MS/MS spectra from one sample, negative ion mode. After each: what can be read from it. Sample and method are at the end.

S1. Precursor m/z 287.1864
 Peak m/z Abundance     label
  285.110      15.2
  188.098      19.4
   87.009      15.0 C3H3O3-
   81.989      14.1
   74.013      15.5
   67.910      14.7
   59.014     100.0 C2H3O2-
What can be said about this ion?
Best ion formula, uncertain: C15H27O5-. (p = 0.82) The spectrum may be mixed. RT 30.0 min. CE 30.

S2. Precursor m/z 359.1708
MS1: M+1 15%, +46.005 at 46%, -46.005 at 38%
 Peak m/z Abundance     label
  157.251      16.7
  146.340      17.6
  131.356      19.4
   59.014     100.0 C2H3O2-
Identity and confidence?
Best ion formula, uncertain: C17H27O8-. This scan alone may not settle the call. (p = 0.89). RT 30.0 min. CE 30.

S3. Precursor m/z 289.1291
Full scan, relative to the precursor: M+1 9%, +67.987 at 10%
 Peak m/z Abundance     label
  282.247      26.6
  235.999      23.6
  143.880      25.6
   87.009      25.9 C3H3O3-
   59.014     100.0 C2H3O2-
   57.035      29.6  C3H5O-
   52.019      21.3
Identity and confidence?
Best ion formula, uncertain: C13H21O7-. (p = 0.77). RT 30.0 min. CE 30.

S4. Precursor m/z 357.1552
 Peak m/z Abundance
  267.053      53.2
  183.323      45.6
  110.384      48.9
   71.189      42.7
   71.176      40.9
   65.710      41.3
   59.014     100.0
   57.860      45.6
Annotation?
The ion is C17H25O8-. This scan alone may not settle the call. Some main peaks are unassigned, so the spectrum may be mixed. The spectrum may be mixed. RT 30.0 min. CE 30.

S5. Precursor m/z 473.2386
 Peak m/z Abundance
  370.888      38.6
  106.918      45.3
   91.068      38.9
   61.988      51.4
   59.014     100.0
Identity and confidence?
Best ion formula, uncertain: C23H37O10-. This ion alone may not settle the call. The spectrum may be mixed. RT 29.9 min. CE 30.

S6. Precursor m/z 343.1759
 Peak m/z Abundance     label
  312.814      30.7
   71.014      33.0 C3H3O2-
   59.014     100.0 C2H3O2-
What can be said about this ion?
The ion is C17H27O7-. (p = 0.99) The spectrum may be mixed. RT 30.0 min. CE 30.

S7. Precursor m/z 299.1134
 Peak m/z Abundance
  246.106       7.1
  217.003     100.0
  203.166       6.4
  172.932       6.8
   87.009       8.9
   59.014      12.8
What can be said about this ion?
Best ion formula, uncertain: C14H19O7-. This ion alone may not settle the call. Some main peaks are unassigned, so the spectrum may be mixed. The spectrum may be mixed. RT 30.0 min. CE 30.

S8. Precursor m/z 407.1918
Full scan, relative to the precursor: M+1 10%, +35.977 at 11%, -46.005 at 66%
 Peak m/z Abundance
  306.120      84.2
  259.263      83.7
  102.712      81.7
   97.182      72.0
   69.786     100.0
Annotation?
Best ion formula, uncertain: C18H31O10-. This scan alone may not settle the call. Some main peaks are unassigned, so the spectrum may be mixed. RT 30.0 min. CE 30.

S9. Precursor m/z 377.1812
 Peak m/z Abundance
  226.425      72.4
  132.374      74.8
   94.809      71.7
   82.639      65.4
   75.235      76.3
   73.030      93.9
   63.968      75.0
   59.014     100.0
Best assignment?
Best ion formula, uncertain: C17H29O9-. Some main peaks are unassigned, so the spectrum may be mixed. The spectrum may be mixed. RT 30.0 min. CE 30.

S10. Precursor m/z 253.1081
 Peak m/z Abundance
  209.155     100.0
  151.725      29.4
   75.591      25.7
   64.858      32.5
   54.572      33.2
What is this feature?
Best ion formula, uncertain: C13H17O5-. This ion alone may not settle the call. The spectrum may be mixed. RT 30.0 min. CE 30.

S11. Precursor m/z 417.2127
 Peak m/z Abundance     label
  123.179      15.2
  113.111      15.4
  107.725      16.0
   91.558      20.0
   87.009      23.8 C3H3O3-
   86.707      18.2
   59.014     100.0 C2H3O2-
Best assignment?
The ion is C20H33O9-. This scan alone may not settle the call. (p = 0.95) The spectrum may be mixed. RT 30.0 min. CE 30.

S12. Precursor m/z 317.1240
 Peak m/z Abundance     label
  275.142      11.1
  235.974      25.5
  234.977      18.7
  109.975      11.2
  101.097      11.5 C6H13O-
   99.045      28.7 C5H7O2-
   87.009      18.1 C3H3O3-
   86.025      10.8
   59.014     100.0 C2H3O2-
   57.035      17.7  C3H5O-
Which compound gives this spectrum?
Best ion formula, uncertain: C14H21O8-. May be an in-source fragment. (p = 0.81) The spectrum may be mixed. RT 29.9 min. CE 30.

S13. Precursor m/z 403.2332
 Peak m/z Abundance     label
  113.061      34.4 C6H9O2-
   61.408      31.4
   59.014     100.0 C2H3O2-
   57.554      33.6
   56.753      29.7
What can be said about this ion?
The ion is C20H35O8-. (p = 0.98) The spectrum may be mixed. RT 29.9 min. CE 30.

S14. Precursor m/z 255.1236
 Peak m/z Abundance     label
  255.123     100.0 C13H19O5- precursor
   87.009      51.1 C3H3O3-
   51.908      47.2
Identity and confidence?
Best ion formula, uncertain: C13H19O5-. This scan alone may not settle the call. (p = 0.89) The spectrum may be mixed. RT 30.0 min. CE 30.

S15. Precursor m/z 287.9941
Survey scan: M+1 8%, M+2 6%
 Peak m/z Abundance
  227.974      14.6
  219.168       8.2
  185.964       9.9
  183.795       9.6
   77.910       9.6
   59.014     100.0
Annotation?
Precursor loses C2H4O2 to 227.974. Candidate ion formulas, none certain: C8H8N3O5P2- (65% of fragment height). RT 30.0 min. CE 30.

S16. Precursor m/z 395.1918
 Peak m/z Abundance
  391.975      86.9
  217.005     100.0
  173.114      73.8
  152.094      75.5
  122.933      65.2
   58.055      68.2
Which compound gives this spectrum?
Best ion formula, uncertain: C17H31O10-. This ion alone may not settle the call. Some main peaks are unassigned, so the spectrum may be mixed. The spectrum may be mixed. RT 30.0 min. CE 30.

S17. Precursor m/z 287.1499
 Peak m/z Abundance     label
  284.769      14.8
  281.757      14.2
  131.822      13.0
  129.125      16.3
   59.014     100.0 C2H3O2-
Which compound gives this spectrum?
Best ion formula, uncertain: C14H23O6-. (p = 0.86) The spectrum may be mixed. RT 29.9 min. CE 30.

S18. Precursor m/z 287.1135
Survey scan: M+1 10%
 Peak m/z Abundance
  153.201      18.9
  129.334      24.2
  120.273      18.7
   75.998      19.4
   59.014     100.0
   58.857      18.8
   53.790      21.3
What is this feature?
Best ion formula, uncertain: C13H19O7-. Some main peaks are unassigned, so the spectrum may be mixed. RT 30.0 min. CE 30.

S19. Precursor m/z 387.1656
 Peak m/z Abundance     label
  186.236      24.2
  141.017      38.3
   73.975      22.8
   59.014     100.0 C2H3O2-
What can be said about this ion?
Best ion formula, uncertain: C18H27O9-. (p = 0.74) The spectrum may be mixed. RT 30.0 min. CE 30.

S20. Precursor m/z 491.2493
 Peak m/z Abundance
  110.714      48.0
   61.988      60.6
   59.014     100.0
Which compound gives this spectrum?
Best ion formula, uncertain: C23H39O11-. This ion alone may not settle the call. Some main peaks are unassigned, so the spectrum may be mixed. The spectrum may be mixed. RT 30.0 min. CE 30.

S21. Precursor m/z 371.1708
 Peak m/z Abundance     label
  240.154      37.0
  191.228      33.8
   83.014      33.7 C4H3O2-
   59.014     100.0 C2H3O2-
   53.074      37.9
Best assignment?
The ion is C18H27O8-. This scan alone may not settle the call. (p = 0.97) The spectrum may be mixed. RT 30.0 min. CE 30.

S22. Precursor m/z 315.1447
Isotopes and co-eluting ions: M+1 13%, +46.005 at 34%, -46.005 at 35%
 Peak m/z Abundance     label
  315.143      20.6 C15H23O7- precursor
  308.797      17.2
  143.034      16.4
  125.061      26.3 C7H9O2-
  118.965      15.8
  106.999      16.1 C2H3O5-
   87.009      20.1 C3H3O3-
   59.014     100.0 C2H3O2-
What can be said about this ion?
Best ion formula, uncertain: C15H23O7-. This scan alone may not settle the call. (p = 0.85). RT 30.0 min. CE 30.

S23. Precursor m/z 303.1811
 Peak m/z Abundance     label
   83.118      20.4
   59.014     100.0 C2H3O2-
Annotation?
The ion is C15H27O6-. This scan alone may not settle the call. (p = 0.96) The spectrum may be mixed. RT 30.0 min. CE 30.

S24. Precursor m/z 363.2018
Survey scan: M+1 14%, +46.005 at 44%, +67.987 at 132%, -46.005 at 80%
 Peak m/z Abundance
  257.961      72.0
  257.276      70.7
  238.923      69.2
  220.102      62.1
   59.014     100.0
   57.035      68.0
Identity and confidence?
The ion is C17H31O8-. This scan alone may not settle the call. Some main peaks are unassigned, so the spectrum may be mixed. RT 30.0 min. CE 30.

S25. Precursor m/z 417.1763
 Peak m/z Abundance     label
  214.282      15.2
  181.884      14.8
  145.606      18.5
  106.175      15.1
   59.014     100.0 C2H3O2-
   54.897      14.3
   50.162      13.5
What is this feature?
Best ion formula, uncertain: C19H29O10-. (p = 0.54) The spectrum may be mixed. RT 30.0 min. CE 30.

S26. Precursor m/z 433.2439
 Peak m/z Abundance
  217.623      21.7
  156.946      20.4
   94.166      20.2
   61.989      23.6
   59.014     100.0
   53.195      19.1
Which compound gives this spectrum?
Best ion formula, uncertain: C21H37O9-. This scan alone may not settle the call. Some main peaks are unassigned, so the spectrum may be mixed. The spectrum may be mixed. RT 29.9 min. CE 30.

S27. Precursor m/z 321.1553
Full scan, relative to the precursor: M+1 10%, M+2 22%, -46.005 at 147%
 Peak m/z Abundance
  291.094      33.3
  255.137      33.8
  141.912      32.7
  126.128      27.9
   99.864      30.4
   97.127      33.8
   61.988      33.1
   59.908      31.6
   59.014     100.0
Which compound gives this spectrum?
Best ion formula, uncertain: C14H25O8-. This scan alone may not settle the call. Some main peaks are unassigned, so the spectrum may be mixed. RT 30.0 min. CE 30.

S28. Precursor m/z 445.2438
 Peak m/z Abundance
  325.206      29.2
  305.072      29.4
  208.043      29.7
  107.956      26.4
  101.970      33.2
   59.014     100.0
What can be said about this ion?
Best ion formula, uncertain: C22H37O9-. This scan alone may not settle the call. Some main peaks are unassigned, so the spectrum may be mixed. The spectrum may be mixed. RT 30.0 min. CE 30.

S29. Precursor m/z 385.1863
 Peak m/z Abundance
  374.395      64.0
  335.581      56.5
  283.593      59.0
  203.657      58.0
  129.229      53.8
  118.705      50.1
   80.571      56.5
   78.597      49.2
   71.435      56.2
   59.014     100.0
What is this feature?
Best ion formula, uncertain: C19H29O8-. Some main peaks are unassigned, so the spectrum may be mixed. The spectrum may be mixed. RT 30.0 min. CE 30.

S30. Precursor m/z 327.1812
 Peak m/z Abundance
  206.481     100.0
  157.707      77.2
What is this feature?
Best ion formula, uncertain: C17H27O6-. This scan alone may not settle the call. Some main peaks are unassigned, so the spectrum may be mixed. The spectrum may be mixed. RT 30.0 min. CE 30.

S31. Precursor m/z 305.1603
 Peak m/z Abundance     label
  141.017      65.5
  123.693      16.0
  113.061      22.0 C6H9O2-
   59.014     100.0 C2H3O2-
What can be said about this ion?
The ion is C14H25O7-. This ion alone may not settle the call. (p = 0.97) The spectrum may be mixed. RT 30.0 min. CE 30.

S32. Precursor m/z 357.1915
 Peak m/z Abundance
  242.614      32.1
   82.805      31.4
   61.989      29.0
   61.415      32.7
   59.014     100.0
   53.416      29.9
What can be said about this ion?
The ion is C18H29O7-. This scan alone may not settle the call. Some main peaks are unassigned, so the spectrum may be mixed. The spectrum may be mixed. RT 30.0 min. CE 30.

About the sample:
Acquired on: Thermo Orbitrap ID-X Tribrid
Method: negative mode lipidomics, C18
Run type: pooled QC
This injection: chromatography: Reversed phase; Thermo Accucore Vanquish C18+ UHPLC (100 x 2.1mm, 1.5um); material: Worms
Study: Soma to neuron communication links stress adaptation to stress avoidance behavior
